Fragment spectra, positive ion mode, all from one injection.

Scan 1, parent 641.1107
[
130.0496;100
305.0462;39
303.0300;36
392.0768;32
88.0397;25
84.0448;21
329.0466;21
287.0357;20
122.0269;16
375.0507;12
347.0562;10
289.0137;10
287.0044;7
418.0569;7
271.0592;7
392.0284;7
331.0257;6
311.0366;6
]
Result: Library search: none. No confident formula. Low-mass fragments fit 130.0496 C5H8NO3+, 88.0397 C3H6NO2+, 84.0448 C4H6NO+. tR 35.7 min.

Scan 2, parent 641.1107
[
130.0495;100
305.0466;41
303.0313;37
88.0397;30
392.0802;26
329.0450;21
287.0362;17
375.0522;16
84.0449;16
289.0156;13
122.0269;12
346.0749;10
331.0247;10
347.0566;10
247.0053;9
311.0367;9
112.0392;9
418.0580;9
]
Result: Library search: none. No confident formula. Low-mass fragments fit 130.0495 C5H8NO3+, 112.0392 C5H6NO2+, 88.0397 C3H6NO2+, 84.0449 C4H6NO+. tR 35.8 min.

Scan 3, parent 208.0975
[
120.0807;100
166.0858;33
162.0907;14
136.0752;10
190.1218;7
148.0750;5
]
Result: Likely N-acetylphenylalanine, CC(=O)NC(Cc1ccccc1)C(=O)O or a close isomer (C11H13NO3, [M+H]+). Likely class: Carboxylic acids and derivatives. Estimated probability 0.75. tR 35.6 min.
Ranked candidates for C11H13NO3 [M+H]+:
N-acetylphenylalanine, CC(=O)NC(Cc1ccccc1)C(=O)O: 0.46
not listed: 0.54
Fragment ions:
120.0807 C8H10N+
136.0752 C8H10NO+
148.0750 C9H10NO+
162.0907 C10H12NO+
166.0858 C9H12NO2+

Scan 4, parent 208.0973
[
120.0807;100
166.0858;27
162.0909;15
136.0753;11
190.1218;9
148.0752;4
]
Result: Likely N-acetylphenylalanine, CC(=O)NC(Cc1ccccc1)C(=O)O or a close isomer (C11H13NO3, [M+H]+). Likely class: Carboxylic acids and derivatives. Estimated probability 0.75. tR 35.7 min.
Ranked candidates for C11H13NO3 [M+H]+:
N-acetylphenylalanine, CC(=O)NC(Cc1ccccc1)C(=O)O: 0.46
not listed: 0.54
Fragment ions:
120.0807 C8H10N+
136.0753 C8H10NO+
148.0752 C9H10NO+
162.0909 C10H12NO+
166.0858 C9H12NO2+

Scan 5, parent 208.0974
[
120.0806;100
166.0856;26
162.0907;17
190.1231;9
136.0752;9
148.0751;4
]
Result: Likely N-acetylphenylalanine, CC(=O)NC(Cc1ccccc1)C(=O)O or a close isomer (C11H13NO3, [M+H]+). Likely class: Carboxylic acids and derivatives. Estimated probability 0.75. tR 35.7 min.
Ranked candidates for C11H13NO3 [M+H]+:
N-acetylphenylalanine, CC(=O)NC(Cc1ccccc1)C(=O)O: 0.46
not listed: 0.54
Fragment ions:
120.0806 C8H10N+
136.0752 C8H10NO+
148.0751 C9H10NO+
162.0907 C10H12NO+
166.0856 C9H12NO2+

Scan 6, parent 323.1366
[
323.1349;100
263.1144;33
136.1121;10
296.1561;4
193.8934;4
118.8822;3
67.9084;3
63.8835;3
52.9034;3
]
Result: Ion formula probably C17H20N2NaO3+. Estimated probability 0.75. tR 35.7 min.
Fragment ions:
136.1121 C9H14N+
263.1144 C15H16N2NaO+
323.1349 C17H20N2NaO3+ precursor

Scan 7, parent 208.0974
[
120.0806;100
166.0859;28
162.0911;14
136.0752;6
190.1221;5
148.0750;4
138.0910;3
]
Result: Likely N-acetylphenylalanine, CC(=O)NC(Cc1ccccc1)C(=O)O or a close isomer (C11H13NO3, [M+H]+). Likely class: Carboxylic acids and derivatives. Estimated probability 0.75. tR 35.7 min.
Ranked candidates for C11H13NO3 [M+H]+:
N-acetylphenylalanine, CC(=O)NC(Cc1ccccc1)C(=O)O: 0.46
not listed: 0.54
Fragment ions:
120.0806 C8H10N+
136.0752 C8H10NO+
162.0911 C10H12NO+
166.0859 C9H12NO2+

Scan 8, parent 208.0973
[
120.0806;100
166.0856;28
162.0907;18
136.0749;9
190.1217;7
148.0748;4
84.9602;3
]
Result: Likely N-acetylphenylalanine, CC(=O)NC(Cc1ccccc1)C(=O)O or a close isomer (C11H13NO3, [M+H]+). Likely class: Carboxylic acids and derivatives. Estimated probability 0.75. tR 35.6 min.
Ranked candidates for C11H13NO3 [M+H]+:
N-acetylphenylalanine, CC(=O)NC(Cc1ccccc1)C(=O)O: 0.46
not listed: 0.54
Fragment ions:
120.0806 C8H10N+
136.0749 C8H10NO+
148.0748 C9H10NO+
162.0907 C10H12NO+
166.0856 C9H12NO2+

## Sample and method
Organism or sample type: Streptomyces coelicolor
Acquired on: Diones UltiMate 3000
Preparation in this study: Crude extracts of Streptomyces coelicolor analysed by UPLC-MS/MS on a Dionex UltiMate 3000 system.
Data set: Streptomyces data August 2019
Tags: Streptomyces
